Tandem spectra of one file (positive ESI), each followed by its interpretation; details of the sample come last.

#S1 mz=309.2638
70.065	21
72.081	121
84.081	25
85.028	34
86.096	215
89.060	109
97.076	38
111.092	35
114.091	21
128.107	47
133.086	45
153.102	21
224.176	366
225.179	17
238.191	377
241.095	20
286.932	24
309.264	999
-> Low-mass fragments fit 128.107 C7H14NO+, 97.076 C5H9N2+, 89.060 C4H9O2+, 86.096 C5H12N+, 72.081 C4H10N+. It comes off at 2.1 min.

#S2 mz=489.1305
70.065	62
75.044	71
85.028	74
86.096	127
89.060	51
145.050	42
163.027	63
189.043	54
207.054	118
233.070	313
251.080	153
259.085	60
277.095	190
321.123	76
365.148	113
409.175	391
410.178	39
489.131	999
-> Mass differences fit SO3 to 409.175. Low-mass fragments fit 89.060 C4H9O2+, 86.096 C5H12N+, 85.028 C4H5O2+, 75.044 C3H7O2+, 70.065 C4H8N+. It comes off at 2.2 min.

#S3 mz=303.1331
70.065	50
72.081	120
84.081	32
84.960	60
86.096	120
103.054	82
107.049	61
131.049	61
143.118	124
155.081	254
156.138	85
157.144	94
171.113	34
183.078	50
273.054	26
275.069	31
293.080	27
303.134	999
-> Best ion formula, uncertain: C16H19N2O4+. The call may need more than this one scan. (p = 0.50). It comes off at 2.2 min.

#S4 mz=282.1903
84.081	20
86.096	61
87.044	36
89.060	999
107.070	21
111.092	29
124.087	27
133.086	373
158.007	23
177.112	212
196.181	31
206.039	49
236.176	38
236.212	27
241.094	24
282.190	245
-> Fragment formulas: 177.112 C8H17O4+, 89.060 C4H9O2+. Likely 18-Crown-6, C1COCCOCCOCCOCCOCCO1 (C12H24O6, [M+NH4]+). Class: Organooxygen compounds. (p = 0.78). It comes off at 2.2 min.
Possible structures for C12H24O6 [M+NH4]+ (probability): 78% 18-Crown-6, C1COCCOCCOCCOCCOCCO1 | 22% other

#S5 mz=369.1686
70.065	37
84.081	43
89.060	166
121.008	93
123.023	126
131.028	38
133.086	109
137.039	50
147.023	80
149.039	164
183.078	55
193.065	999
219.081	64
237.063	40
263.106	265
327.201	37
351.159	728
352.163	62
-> Tentative formulas, best first: C16H26N4O4P+ 0.09. Mass differences fit H2O to 351.159. Low-mass fragments fit 89.060 C4H9O2+. It comes off at 2.2 min.

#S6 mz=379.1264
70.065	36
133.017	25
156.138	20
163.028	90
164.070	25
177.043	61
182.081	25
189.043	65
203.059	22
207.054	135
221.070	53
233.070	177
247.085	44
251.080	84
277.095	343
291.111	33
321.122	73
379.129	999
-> Likely metal adduct ion. (p = 0.53). It comes off at 2.2 min.

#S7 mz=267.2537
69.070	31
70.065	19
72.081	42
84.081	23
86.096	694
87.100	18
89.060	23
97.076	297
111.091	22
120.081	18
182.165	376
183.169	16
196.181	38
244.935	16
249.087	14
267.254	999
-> Main product ions: 182.165 C10H20N3+, 86.096 C5H12N+. Ion C15H31N4+, likely [M+H]+ of C15H30N4; structure open. (p = 0.76). It comes off at 2.2 min.

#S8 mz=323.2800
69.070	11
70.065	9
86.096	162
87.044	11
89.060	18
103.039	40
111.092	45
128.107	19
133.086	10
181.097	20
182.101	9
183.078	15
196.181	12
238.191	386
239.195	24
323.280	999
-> Main product ions: 238.191 C13H24N3O+, 86.096 C5H12N+. Best ion formula, uncertain: C18H35N4O+. (p = 0.53). It comes off at 2.2 min.

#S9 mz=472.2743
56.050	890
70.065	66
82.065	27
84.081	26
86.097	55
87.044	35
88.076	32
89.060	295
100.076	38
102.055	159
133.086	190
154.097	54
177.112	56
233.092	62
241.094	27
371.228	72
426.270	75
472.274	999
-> Ion C21H38N5O7+, likely [M+H]+ of C21H37N5O7; structure open. A better scan would help confirm this. (p = 0.88). It comes off at 2.3 min.

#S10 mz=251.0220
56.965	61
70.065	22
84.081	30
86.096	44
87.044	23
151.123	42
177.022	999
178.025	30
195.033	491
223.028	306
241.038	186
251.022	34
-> Reads as calcium adduct ion (CaC10H11O5+). (p = 0.95). It comes off at 2.3 min.

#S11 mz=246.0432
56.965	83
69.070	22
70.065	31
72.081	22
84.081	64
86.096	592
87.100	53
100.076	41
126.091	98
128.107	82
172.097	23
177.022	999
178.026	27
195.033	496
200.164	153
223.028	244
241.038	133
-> Reads as calcium adduct ion (CaC11H12NO3+). (p = 0.63). It comes off at 2.3 min.

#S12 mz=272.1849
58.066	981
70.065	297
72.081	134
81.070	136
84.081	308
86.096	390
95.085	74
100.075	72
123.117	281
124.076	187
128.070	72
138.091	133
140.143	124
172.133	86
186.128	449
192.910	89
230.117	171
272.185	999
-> Best ion formula, uncertain: C14H26NO4+. A better scan would help confirm this. (p = 0.72). It comes off at 2.4 min.
Possible structures for C14H25NO4 [M+H]+ (probability): 29% CC1(C)CC(OC(=O)CCCC(=O)O)CC(C)(C)N1 | 5% COC(=O)CCC(=O)OC1CC(C)(C)NC(C)(C)C1 | 66% other

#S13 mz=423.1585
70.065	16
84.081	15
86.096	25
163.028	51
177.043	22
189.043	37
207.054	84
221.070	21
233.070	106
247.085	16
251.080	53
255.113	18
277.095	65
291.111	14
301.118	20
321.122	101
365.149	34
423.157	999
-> Low-mass fragments fit 86.096 C5H12N+, 84.081 C5H10N+, 70.065 C4H8N+. It comes off at 2.4 min.

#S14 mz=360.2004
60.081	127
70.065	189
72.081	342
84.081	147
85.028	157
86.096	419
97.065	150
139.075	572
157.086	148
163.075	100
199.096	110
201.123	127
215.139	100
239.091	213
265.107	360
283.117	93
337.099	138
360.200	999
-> Ion C17H30NO7+, likely [M+H]+ of C17H29NO7; structure open. Class: Fatty Acyls. A better scan would help confirm this. (p = 0.84). It comes off at 2.4 min.

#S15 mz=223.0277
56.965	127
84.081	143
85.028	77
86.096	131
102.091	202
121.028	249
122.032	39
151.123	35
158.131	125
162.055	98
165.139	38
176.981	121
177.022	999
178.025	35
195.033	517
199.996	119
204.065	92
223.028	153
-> Reads as calcium adduct ion (CaC9H11O4+). (p = 0.56). It comes off at 2.4 min.

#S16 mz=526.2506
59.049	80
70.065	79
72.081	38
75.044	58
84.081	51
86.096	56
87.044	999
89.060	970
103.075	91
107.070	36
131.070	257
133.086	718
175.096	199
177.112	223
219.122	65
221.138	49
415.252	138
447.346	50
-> Tentative formulas, best first: C22H40NO13+ 0.31. Low-mass fragments fit 131.070 C6H11O3+, 103.075 C5H11O2+, 89.060 C4H9O2+, 87.044 C4H7O2+, 59.049 C3H7O+. It comes off at 2.4 min.

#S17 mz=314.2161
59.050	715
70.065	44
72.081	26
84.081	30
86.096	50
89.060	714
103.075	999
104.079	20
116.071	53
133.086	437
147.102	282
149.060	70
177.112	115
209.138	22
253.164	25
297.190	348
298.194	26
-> Peaks explained: 297.190 C13H29O7+, 149.060 C9H9O2+, 147.102 C7H15O3+, 103.075 C5H11O2+, 89.060 C4H9O2+, 59.050 C3H7O+. Likely hexaethylene glycol monomethyl ether, COCCOCCOCCOCCOCCOCCO (C13H28O7, [M+NH4]+). Class: Organooxygen compounds. (p = 0.78). It comes off at 2.4 min.
Possible structures for C13H28O7 [M+NH4]+ (probability): 78% hexaethylene glycol monomethyl ether, COCCOCCOCCOCCOCCOCCO | 22% other

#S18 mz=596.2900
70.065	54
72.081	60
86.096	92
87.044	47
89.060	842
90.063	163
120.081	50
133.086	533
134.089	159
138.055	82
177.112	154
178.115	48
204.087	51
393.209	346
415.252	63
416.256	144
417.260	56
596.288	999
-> Low-mass fragments fit 120.081 C8H10N+, 89.060 C4H9O2+, 86.096 C5H12N+, 72.081 C4H10N+, 70.065 C4H8N+. It comes off at 2.4 min.

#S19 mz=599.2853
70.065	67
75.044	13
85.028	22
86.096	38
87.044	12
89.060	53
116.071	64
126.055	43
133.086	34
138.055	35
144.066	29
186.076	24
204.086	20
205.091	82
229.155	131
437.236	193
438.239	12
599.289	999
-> Low-mass fragments fit 126.055 C6H8NO2+, 116.071 C5H10NO2+, 89.060 C4H9O2+, 86.096 C5H12N+, 70.065 C4H8N+. It comes off at 2.4 min.

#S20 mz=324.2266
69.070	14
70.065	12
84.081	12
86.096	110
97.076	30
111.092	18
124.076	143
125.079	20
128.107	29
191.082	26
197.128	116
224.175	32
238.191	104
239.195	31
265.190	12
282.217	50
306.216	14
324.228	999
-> Tentative formulas, best first: C17H30N3O3+ 0.74. If right, neutral C17H29N3O3, [M+H]+. Mass differences fit C2H2O to 282.217. Low-mass fragments fit 128.107 C7H14NO+, 124.076 C7H10NO+, 111.092 C6H11N2+, 97.076 C5H9N2+, 86.096 C5H12N+. It comes off at 2.4 min.

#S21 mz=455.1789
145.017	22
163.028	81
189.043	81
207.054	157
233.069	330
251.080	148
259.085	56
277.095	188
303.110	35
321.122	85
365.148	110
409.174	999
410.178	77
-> Likely metal adduct ion. (p = 0.56). It comes off at 2.4 min.

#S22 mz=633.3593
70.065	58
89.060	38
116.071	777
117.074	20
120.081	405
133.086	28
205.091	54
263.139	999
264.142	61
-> Best ion formula, uncertain: C31H49N6O8+. The call may need more than this one scan. (p = 0.71). It comes off at 2.5 min.

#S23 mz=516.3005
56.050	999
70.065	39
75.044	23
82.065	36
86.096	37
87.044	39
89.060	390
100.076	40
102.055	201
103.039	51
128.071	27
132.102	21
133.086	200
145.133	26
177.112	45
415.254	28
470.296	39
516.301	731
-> Ion C23H42N5O8+, likely [M+H]+ of C23H41N5O8; structure open. A better scan would help confirm this. (p = 0.82). It comes off at 2.5 min.

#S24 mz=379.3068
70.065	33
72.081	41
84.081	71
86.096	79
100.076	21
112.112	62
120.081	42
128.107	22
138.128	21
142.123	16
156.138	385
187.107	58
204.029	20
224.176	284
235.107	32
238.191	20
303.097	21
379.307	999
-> Tentative formulas, best first: C21H39N4O2+ 0.10. Low-mass fragments fit 156.138 C9H18NO+, 120.081 C8H10N+, 112.112 C7H14N+, 86.096 C5H12N+, 84.081 C5H10N+. It comes off at 2.5 min.

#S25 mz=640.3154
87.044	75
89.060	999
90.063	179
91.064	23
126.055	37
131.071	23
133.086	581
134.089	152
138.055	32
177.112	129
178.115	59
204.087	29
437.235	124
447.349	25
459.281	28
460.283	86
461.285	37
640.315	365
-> Ion C26H51NNaO15+, likely [M+Na]+ of C26H51NO15; structure open. This ion alone may not settle the call. (p = 0.80). It comes off at 2.5 min.

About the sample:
Organism or sample type: Homo sapiens
MS platform: Q Exactive
Study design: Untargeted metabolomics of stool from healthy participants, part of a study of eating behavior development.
Sample metadata: extract: ethanol-water (9:1); material: stool; clinical group: healthy; method: C18 RP-UHPLC, Q Exactive, positive mode
Title: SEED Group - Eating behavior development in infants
Tags: Metabolomics
